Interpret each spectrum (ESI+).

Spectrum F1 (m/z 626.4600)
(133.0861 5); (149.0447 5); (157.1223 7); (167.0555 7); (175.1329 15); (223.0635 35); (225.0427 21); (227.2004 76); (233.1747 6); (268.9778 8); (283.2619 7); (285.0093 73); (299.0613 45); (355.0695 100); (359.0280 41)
Reads as siloxane background ion. Estimated probability 0.95. RT 40.0 min.

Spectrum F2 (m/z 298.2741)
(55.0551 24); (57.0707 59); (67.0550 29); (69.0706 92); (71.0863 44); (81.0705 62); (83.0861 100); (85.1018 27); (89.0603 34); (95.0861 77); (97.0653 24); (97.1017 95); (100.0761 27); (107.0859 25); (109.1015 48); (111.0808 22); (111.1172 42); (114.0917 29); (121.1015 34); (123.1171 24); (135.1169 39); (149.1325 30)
Low-mass fragments fit 109.1015 C8H13+, 97.1017 C7H13+, 95.0861 C7H11+, 83.0861 C6H11+, 81.0705 C6H9+, 71.0863 C5H11+, 69.0706 C5H9+, 57.0707 C4H9+. RT 40.0 min.

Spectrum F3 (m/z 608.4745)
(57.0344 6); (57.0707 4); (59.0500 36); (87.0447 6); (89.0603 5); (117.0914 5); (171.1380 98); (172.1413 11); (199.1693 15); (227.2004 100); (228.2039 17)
Low-mass fragments fit 89.0603 C4H9O2+, 87.0447 C4H7O2+, 59.0500 C3H7O+, 57.0344 C3H5O+. RT 40.0 min.

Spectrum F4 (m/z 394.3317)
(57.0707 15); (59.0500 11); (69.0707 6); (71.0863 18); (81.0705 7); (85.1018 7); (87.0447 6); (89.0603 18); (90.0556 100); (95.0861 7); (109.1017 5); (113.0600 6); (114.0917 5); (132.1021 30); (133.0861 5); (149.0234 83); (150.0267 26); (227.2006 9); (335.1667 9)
Low-mass fragments fit 95.0861 C7H11+, 90.0556 C3H8NO2+, 89.0603 C4H9O2+, 85.1018 C6H13+, 81.0705 C6H9+, 71.0863 C5H11+, 59.0500 C3H7O+, 57.0707 C4H9+. RT 40.0 min.

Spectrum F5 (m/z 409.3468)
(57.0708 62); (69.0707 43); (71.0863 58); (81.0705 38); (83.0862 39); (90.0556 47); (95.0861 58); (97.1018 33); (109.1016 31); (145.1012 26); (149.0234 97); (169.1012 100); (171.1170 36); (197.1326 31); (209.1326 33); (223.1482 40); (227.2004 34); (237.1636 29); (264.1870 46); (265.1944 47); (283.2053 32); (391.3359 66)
Low-mass fragments fit 97.1018 C7H13+, 95.0861 C7H11+, 90.0556 C3H8NO2+, 83.0862 C6H11+, 81.0705 C6H9+, 71.0863 C5H11+, 69.0707 C5H9+, 57.0708 C4H9+. RT 40.0 min.

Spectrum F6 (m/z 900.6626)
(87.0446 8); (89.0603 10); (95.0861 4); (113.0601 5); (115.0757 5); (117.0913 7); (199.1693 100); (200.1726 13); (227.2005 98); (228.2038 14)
Low-mass fragments fit 117.0913 C6H13O2+, 115.0757 C6H11O2+, 113.0601 C6H9O2+, 89.0603 C4H9O2+, 87.0446 C4H7O2+. RT 40.0 min.

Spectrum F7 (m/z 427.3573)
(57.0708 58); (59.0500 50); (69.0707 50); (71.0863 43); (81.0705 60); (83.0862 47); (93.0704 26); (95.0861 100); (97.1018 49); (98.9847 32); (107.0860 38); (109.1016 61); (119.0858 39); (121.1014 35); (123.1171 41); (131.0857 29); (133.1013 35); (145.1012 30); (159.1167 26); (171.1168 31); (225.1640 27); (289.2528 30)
Low-mass fragments fit 109.1016 C8H13+, 97.1018 C7H13+, 95.0861 C7H11+, 83.0862 C6H11+, 81.0705 C6H9+, 69.0707 C5H9+, 59.0500 C3H7O+, 57.0708 C4H9+. RT 40.1 min.

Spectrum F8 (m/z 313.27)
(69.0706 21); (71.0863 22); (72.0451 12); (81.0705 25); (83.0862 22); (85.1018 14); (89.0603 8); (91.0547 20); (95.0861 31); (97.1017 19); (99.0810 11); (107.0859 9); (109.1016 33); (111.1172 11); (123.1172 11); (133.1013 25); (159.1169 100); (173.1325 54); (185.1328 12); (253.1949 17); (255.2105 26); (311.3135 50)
Low-mass fragments fit 109.1016 C8H13+, 97.1017 C7H13+, 95.0861 C7H11+, 91.0547 C7H7+, 83.0862 C6H11+, 81.0705 C6H9+, 71.0863 C5H11+, 69.0706 C5H9+. RT 40.2 min.

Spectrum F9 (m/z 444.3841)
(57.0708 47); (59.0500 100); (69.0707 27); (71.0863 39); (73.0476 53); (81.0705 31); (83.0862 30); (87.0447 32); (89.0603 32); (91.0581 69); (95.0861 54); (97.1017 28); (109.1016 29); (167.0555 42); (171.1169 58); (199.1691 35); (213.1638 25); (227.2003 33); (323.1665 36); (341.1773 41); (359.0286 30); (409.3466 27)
Low-mass fragments fit 95.0861 C7H11+, 89.0603 C4H9O2+, 87.0447 C4H7O2+, 83.0862 C6H11+, 81.0705 C6H9+, 71.0863 C5H11+, 59.0500 C3H7O+, 57.0708 C4H9+. RT 40.2 min.

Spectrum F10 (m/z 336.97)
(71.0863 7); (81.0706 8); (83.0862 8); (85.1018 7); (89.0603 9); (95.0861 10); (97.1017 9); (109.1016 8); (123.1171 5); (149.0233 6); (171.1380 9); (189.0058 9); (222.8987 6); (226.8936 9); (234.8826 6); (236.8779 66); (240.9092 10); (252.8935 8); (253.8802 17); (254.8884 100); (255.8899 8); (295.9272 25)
Low-mass fragments fit 109.1016 C8H13+, 97.1017 C7H13+, 95.0861 C7H11+, 89.0603 C4H9O2+, 85.1018 C6H13+, 83.0862 C6H11+, 81.0706 C6H9+, 71.0863 C5H11+. RT 40.2 min.

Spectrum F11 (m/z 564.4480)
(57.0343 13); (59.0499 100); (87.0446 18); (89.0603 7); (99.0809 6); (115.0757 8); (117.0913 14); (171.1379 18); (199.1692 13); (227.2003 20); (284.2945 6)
Low-mass fragments fit 117.0913 C6H13O2+, 115.0757 C6H11O2+, 99.0809 C6H11O+, 89.0603 C4H9O2+, 87.0446 C4H7O2+, 59.0499 C3H7O+, 57.0343 C3H5O+. RT 40.2 min.

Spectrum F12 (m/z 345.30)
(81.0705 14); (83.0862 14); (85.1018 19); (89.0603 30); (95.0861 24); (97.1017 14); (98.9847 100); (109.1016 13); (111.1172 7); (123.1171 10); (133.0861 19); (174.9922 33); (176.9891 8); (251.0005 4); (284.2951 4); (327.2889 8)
Low-mass fragments fit 123.1171 C9H15+, 109.1016 C8H13+, 97.1017 C7H13+, 95.0861 C7H11+, 89.0603 C4H9O2+, 85.1018 C6H13+, 83.0862 C6H11+, 81.0705 C6H9+. RT 40.2 min.

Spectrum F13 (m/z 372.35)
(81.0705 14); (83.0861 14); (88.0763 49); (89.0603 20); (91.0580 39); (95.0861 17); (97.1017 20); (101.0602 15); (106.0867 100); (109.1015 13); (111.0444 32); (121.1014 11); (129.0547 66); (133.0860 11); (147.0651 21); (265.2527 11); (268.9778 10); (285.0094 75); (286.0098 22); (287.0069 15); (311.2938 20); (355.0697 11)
Low-mass fragments fit 111.0444 C6H7O2+, 106.0867 C4H12NO2+, 101.0602 C5H9O2+, 97.1017 C7H13+, 95.0861 C7H11+, 89.0603 C4H9O2+, 88.0763 C4H10NO+, 83.0861 C6H11+. RT 40.3 min.

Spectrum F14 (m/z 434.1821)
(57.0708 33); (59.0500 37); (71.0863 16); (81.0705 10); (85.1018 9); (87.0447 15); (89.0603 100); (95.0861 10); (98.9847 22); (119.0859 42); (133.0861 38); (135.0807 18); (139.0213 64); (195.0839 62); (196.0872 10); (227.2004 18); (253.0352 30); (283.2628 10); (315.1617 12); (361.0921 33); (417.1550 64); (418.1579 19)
Low-mass fragments fit 119.0859 C9H11+, 95.0861 C7H11+, 89.0603 C4H9O2+, 87.0447 C4H7O2+, 81.0705 C6H9+, 71.0863 C5H11+, 59.0500 C3H7O+, 57.0708 C4H9+. RT 40.3 min.

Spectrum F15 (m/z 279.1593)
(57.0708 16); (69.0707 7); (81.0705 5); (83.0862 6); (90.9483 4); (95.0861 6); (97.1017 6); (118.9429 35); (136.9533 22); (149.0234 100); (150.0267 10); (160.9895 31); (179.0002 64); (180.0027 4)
Low-mass fragments fit 97.1017 C7H13+, 95.0861 C7H11+, 83.0862 C6H11+, 81.0705 C6H9+, 69.0707 C5H9+, 57.0708 C4H9+. RT 40.3 min.

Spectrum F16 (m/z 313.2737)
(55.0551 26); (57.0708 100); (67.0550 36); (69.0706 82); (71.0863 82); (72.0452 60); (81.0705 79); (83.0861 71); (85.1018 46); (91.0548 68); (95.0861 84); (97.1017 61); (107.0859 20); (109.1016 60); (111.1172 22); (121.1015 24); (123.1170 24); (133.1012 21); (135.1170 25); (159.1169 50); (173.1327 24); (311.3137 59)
Low-mass fragments fit 97.1017 C7H13+, 95.0861 C7H11+, 91.0548 C7H7+, 83.0861 C6H11+, 81.0705 C6H9+, 71.0863 C5H11+, 69.0706 C5H9+, 57.0708 C4H9+. RT 40.4 min.

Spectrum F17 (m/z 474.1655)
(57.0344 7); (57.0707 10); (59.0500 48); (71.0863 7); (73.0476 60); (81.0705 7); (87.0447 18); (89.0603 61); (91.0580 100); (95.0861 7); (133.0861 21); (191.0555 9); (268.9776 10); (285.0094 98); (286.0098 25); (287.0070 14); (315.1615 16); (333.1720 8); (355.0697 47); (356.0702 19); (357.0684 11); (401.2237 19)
Low-mass fragments fit 95.0861 C7H11+, 89.0603 C4H9O2+, 87.0447 C4H7O2+, 81.0705 C6H9+, 71.0863 C5H11+, 59.0500 C3H7O+, 57.0707 C4H9+, 57.0344 C3H5O+. RT 40.4 min.

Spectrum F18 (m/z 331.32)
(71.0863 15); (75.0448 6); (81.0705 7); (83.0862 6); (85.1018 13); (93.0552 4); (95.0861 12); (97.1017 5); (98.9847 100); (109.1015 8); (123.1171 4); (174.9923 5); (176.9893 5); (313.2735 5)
Low-mass fragments fit 109.1015 C8H13+, 97.1017 C7H13+, 95.0861 C7H11+, 85.1018 C6H13+, 83.0862 C6H11+, 81.0705 C6H9+, 75.0448 C3H7O2+, 71.0863 C5H11+. RT 40.4 min.

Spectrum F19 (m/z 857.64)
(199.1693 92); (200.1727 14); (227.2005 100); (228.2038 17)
Tentative composition C44H90NO14+. The selected precursor is its M+1 isotope peak. RT 40.4 min.

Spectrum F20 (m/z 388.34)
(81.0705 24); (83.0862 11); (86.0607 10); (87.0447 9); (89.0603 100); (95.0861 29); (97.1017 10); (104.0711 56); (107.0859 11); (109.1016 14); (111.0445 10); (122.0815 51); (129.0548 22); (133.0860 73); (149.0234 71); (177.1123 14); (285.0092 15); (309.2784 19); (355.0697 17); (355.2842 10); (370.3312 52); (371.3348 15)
Low-mass fragments fit 122.0815 C4H12NO3+, 109.1016 C8H13+, 107.0859 C8H11+, 104.0711 C4H10NO2+, 95.0861 C7H11+, 89.0603 C4H9O2+, 83.0862 C6H11+, 81.0705 C6H9+. RT 40.4 min.

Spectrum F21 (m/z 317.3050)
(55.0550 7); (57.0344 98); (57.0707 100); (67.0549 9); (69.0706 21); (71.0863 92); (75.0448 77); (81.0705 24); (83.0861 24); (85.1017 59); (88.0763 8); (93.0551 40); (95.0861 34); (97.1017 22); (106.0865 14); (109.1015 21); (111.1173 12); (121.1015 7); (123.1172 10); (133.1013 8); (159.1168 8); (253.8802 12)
Low-mass fragments fit 95.0861 C7H11+, 93.0551 C3H9O3+, 85.1017 C6H13+, 83.0861 C6H11+, 75.0448 C3H7O2+, 71.0863 C5H11+, 57.0707 C4H9+, 57.0344 C3H5O+. RT 40.5 min.

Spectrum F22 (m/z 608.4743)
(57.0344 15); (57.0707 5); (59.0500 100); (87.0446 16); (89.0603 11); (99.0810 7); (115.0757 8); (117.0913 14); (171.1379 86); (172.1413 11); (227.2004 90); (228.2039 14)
Low-mass fragments fit 117.0913 C6H13O2+, 115.0757 C6H11O2+, 99.0810 C6H11O+, 89.0603 C4H9O2+, 87.0446 C4H7O2+, 59.0500 C3H7O+, 57.0344 C3H5O+. RT 40.5 min.

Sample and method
Species: Theonella swinhoei
Instrument: Q Exactive
Preparation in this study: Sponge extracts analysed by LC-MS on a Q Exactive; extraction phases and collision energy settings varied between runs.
Study: Theonella swinhoei (white chemotype)
Accession: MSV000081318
